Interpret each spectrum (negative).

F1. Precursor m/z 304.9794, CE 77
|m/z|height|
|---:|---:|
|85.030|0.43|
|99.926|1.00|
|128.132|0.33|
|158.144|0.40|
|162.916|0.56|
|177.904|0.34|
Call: Reads as inorganic or metal-containing ion. Eluted at 18.6 min.

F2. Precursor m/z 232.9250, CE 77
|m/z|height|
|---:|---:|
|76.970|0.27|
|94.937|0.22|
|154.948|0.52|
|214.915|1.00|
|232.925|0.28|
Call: Reads as inorganic or metal-containing ion. Eluted at 18.6 min.

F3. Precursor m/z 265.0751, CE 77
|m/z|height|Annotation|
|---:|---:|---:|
|59.014|1.00|C2H3O2-|
|96.961|0.31|HO4S-|
|187.144|0.10||
Call: Ion C10H17O6S-, likely [M-H]- of C10H18O6S; structure open. Eluted at 18.6 min.

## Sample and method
Sample origin: Escherichia coli
MS platform: Thermo Orbitrap Exploris 240
Time: 4 h
Strain: clinical isolate
Material: bacterial cell pellet
Dose: 4x MIC
Study: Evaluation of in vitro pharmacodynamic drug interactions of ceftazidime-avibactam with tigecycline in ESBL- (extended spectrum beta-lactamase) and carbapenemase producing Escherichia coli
